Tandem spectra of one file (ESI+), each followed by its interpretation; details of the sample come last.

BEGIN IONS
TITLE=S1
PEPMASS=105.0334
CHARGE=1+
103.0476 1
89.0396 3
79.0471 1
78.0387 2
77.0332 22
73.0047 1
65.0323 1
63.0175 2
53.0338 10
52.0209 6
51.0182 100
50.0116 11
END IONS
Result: Ion formula probably C7H5O+. This scan alone may not settle the call. Much of the strong signal is not assigned to this ion. Elutes at 117 s.

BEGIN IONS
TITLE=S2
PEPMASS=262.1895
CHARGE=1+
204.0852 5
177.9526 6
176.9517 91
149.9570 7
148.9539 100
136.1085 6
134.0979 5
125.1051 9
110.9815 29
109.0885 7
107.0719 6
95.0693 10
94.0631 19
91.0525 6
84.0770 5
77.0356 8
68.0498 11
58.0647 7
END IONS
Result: Fragments with one fitting formula: 68.0498 C4H6N+, 58.0647 C3H8N+. No confident formula. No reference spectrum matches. Elutes at 107 s.

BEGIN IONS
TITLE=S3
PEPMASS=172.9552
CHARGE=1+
172.9552 32 C7H3Cl2O+ precursor
147.9572 3
146.9584 66
145.9649 6
145.0859 2
144.9614 100 C6H3Cl2+
128.0090 1
110.9828 4
109.9865 4
108.9842 36
74.0143 4
END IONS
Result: Ion formula probably C7H3Cl2O+. Possibly formed in the source. Elutes at 113 s.

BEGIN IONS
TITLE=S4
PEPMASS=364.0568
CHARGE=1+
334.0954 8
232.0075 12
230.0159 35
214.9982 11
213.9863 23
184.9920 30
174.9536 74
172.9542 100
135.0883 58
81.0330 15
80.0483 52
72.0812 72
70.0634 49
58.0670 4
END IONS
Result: Fragments with one fitting formula: 72.0812 C4H10N+, 70.0634 C4H8N+. No confident formula. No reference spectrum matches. Elutes at 110 s.

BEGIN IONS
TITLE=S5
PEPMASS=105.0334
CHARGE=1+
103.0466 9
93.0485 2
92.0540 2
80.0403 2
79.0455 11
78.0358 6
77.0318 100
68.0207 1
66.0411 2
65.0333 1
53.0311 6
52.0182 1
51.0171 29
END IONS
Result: Ion formula probably C7H5O+. This scan alone may not settle the call. Much of the strong signal is not assigned to this ion. Elutes at 121 s.

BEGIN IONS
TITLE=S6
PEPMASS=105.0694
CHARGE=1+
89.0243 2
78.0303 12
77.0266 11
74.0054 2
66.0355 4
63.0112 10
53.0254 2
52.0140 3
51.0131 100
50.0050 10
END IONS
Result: Ion formula probably C8H9+. This scan alone may not settle the call. Much of the strong signal is not assigned to this ion. Elutes at 120 s.

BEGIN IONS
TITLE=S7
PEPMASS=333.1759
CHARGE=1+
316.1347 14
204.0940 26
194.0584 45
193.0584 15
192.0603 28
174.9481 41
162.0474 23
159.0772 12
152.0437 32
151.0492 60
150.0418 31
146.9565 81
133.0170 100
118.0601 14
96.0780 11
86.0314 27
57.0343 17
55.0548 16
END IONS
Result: Fragments with one fitting formula: 57.0343 C3H5O+, 55.0548 C4H7+. No confident formula. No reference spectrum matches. Elutes at 123 s.

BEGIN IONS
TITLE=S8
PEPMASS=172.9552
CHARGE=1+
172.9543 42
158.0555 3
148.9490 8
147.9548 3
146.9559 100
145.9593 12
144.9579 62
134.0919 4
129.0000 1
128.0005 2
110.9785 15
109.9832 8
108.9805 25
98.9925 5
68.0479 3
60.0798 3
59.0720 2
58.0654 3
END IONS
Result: Likely inorganic or metal-containing ion. Elutes at 114 s.

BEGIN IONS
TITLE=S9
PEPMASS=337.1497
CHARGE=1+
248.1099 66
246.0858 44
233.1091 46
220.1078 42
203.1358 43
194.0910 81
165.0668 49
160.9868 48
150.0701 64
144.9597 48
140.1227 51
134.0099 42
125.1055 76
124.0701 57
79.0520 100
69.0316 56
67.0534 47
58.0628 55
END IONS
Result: Mass differences fit C3H9NO2 to 246.0858. No confident formula. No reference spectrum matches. Elutes at 124 s.

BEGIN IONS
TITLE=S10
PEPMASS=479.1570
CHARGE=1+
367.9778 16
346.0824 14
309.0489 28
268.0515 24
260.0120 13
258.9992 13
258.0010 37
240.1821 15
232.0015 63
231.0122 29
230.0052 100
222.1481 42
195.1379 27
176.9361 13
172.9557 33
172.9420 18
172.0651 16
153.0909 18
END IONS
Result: Ranked ion formulas (unconfirmed): C17H33N2NaO8PS+ (score 0.08, explains 92%). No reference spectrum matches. Elutes at 121 s.

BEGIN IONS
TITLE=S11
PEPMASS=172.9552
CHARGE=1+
172.9559 32 C7H3Cl2O+ precursor
148.9530 1
147.9617 4
146.9584 76
145.9623 5
144.9598 100 C6H3Cl2+
126.9943 1
110.9804 10
109.9850 2
108.9836 35
74.0134 5
END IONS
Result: Ion formula probably C7H3Cl2O+. Possibly formed in the source. Elutes at 110 s.

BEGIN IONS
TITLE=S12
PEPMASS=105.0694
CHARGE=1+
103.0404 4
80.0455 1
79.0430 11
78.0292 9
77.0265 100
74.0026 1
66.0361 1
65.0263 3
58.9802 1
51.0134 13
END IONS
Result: Ion formula probably C8H9+. This scan alone may not settle the call. Much of the strong signal is not assigned to this ion. Elutes at 120 s.

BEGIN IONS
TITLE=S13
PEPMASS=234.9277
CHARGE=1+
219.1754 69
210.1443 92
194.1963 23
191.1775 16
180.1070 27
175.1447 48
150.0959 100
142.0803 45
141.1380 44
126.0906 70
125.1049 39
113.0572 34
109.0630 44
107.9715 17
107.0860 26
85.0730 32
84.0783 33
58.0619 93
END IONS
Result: No confident formula. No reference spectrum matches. Elutes at 125 s.

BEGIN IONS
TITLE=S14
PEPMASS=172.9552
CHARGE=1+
172.9556 100 C7H3Cl2O+ precursor
148.0748 2
147.9650 1
146.9580 12
145.9598 2
144.9606 20 C6H3Cl2+
140.8164 1
126.9939 2
108.9852 3
95.0111 1
81.9843 1
END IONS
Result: Ion formula probably C7H3Cl2O+. Possibly formed in the source. Elutes at 113 s.

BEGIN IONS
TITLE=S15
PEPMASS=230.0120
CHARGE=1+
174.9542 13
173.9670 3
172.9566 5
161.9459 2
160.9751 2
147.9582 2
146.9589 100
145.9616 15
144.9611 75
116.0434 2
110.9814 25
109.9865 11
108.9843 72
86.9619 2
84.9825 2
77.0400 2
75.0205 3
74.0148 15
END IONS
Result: Ion formula probably C10H10Cl2NO+. Much of the strong signal is not assigned to this ion. Elutes at 109 s.

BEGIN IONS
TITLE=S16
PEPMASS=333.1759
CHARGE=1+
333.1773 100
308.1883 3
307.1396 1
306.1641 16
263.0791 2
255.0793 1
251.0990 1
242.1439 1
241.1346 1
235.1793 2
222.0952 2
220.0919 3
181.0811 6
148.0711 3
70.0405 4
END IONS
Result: Mass differences fit HCN to 306.1641. Ranked ion formulas (unconfirmed): C13H25N4O6+ (score 0.08, explains 69%). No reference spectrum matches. Elutes at 123 s.

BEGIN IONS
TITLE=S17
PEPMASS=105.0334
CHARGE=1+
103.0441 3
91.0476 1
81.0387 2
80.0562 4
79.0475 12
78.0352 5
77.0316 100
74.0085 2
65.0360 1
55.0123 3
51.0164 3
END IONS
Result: Ion formula probably C7H5O+. This scan alone may not settle the call. Much of the strong signal is not assigned to this ion. Elutes at 121 s.

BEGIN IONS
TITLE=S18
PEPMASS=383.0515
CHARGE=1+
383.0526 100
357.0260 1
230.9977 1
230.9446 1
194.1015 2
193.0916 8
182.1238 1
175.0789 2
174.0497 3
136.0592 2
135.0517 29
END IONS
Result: Ranked ion formulas (unconfirmed): C13H16N2NaO8S+ (score 0.16, explains 89%). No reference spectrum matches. Elutes at 113 s.

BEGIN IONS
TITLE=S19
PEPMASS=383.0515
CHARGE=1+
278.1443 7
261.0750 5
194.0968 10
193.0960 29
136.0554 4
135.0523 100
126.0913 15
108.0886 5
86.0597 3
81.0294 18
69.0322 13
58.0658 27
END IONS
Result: Fragments with one fitting formula: 58.0658 C3H8N+. Ranked ion formulas (unconfirmed): C15H15N2O8S+ (score 0.09, explains 89%). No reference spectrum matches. Elutes at 111 s.

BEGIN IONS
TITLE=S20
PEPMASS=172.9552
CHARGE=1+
160.0182 6
146.9552 4
144.9588 5 C6H3Cl2+
115.0527 2
111.9844 2
110.9794 29
109.9915 5
108.9827 78
100.0161 4
93.0304 2
91.0532 3
84.9825 3
80.9750 4
79.0510 3
75.0211 18
74.0138 100
61.0102 3
50.0148 1
END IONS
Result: Ion formula probably C7H3Cl2O+. Elutes at 124 s.
Structure candidates for C7H4Cl2O2 [M+H-H2O]+, most likely first: 2,6-dichlorobenzoic acid, O=C(O)c1c(Cl)cccc1Cl, p=0.45; not listed, p=0.55

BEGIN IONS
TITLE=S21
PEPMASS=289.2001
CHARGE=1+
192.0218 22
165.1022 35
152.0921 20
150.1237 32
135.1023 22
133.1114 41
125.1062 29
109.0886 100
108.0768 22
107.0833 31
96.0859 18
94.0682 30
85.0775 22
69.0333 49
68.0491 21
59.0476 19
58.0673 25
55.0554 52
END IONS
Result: Fragments with one fitting formula: 59.0476 C3H7O+, 55.0554 C4H7+. No confident formula. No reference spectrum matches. Elutes at 107 s.

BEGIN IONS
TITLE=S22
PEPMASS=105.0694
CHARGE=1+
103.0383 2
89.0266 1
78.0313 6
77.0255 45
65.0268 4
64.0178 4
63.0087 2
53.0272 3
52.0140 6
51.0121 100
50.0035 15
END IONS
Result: Ion formula probably C8H9+. Much of the strong signal is not assigned to this ion. Elutes at 118 s.

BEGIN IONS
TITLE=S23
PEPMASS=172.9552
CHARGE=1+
146.9566 5
144.9599 4 C6H3Cl2+
115.0563 1
111.9802 2
110.9815 17
109.9872 24
108.9823 100
86.9781 1
84.9858 5
75.0187 21
74.0132 79
55.0194 2
END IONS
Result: Ion formula probably C7H3Cl2O+. Elutes at 114 s.
Structure candidates for C7H4Cl2O2 [M+H-H2O]+, most likely first: 2,6-dichlorobenzoic acid, O=C(O)c1c(Cl)cccc1Cl, p=0.45; not listed, p=0.55

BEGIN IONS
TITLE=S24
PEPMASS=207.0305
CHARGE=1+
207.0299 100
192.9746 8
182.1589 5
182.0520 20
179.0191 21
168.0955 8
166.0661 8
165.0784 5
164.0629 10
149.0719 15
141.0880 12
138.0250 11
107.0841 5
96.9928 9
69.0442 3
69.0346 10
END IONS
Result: Fragments with one fitting formula: 69.0442 C3H5N2+, 69.0346 C4H5O+. No confident formula. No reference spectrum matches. Elutes at 114 s.

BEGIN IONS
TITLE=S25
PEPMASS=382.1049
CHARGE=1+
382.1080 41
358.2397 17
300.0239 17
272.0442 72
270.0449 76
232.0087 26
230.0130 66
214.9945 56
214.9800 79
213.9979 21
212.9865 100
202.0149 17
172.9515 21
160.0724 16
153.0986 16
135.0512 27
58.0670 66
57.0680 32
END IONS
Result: Fragments with one fitting formula: 57.0680 C4H9+. No confident formula. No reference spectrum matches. Elutes at 126 s.

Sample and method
Organism or sample type: Antarctic bacteria
Mass spectrometer: Agilent QTOF
Study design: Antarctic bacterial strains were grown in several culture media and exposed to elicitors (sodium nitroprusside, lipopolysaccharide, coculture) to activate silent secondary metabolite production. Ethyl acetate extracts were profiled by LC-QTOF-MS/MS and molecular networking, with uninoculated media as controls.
Treatment: sodium nitroprusside (SNP)
Study: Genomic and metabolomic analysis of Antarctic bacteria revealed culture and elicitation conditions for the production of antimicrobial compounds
